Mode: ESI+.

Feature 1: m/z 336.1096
(79.0541,175) [C6H7+] (81.0697,422) [C6H9+] (95.0487,209) [C6H7O+] (97.0645,137) [C6H9O+] (99.0074,177) [C4H3O3+]
(107.0488,143) [C7H7O+] (119.0489,319) [C8H7O+] (121.0646,193) [C8H9O+] (132.9949,138) [C4H5O3S+] (133.0647,153) [C9H9O+]
(137.0593,244) [C8H9O2+] (151.0751,163) [C9H11O2+] (161.0593,264) [C10H9O2+] (179.0697,1000) [C10H11O3+] (197.0804,505) [C10H13O4+]
(229.9590,149) (249.9783,137) (257.0797,182) (267.9891,324) (272.0794,131) [C8H18NO7S+]
(289.0564,139) (294.0623,153) [C10H16NO7S+]
-> Ion C13H22NO7S+, likely [M+NH4]+ of C13H18O7S; structure open. A better scan would help confirm this. (p = 0.86). Retention time: 1.4 min.

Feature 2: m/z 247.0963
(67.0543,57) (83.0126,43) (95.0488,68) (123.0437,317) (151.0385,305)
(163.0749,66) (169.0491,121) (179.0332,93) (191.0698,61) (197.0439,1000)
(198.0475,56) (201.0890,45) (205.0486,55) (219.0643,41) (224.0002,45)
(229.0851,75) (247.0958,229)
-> Ion C14H15O4+, likely [M+H]+ of C14H14O4; structure open. Retention time: 1.4 min.

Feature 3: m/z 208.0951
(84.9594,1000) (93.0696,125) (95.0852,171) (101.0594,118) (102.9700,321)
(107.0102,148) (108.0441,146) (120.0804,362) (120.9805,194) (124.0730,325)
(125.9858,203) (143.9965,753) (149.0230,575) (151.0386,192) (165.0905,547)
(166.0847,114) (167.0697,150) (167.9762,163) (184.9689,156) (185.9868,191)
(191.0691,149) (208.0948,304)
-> Mass differences fit NH3 to 191.0691, C2H2O to 166.0847, HNCO to 165.0905, C3H9N to 149.0230. Low-mass fragments fit 120.0804 C8H10N+, 108.0441 C6H6NO+, 101.0594 C5H9O2+, 95.0852 C7H11+, 93.0696 C7H9+. Retention time: 1.4 min.

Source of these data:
Source: Alternaria
Instrument: Q Exactive
Time: 3 weeks
Method: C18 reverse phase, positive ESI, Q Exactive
Material: fungal culture extract
Extract: ethyl acetate
Data set: Chemical and Genetic Fungal Diversity
Tags: LCMS, ALTERNARIA
Accession: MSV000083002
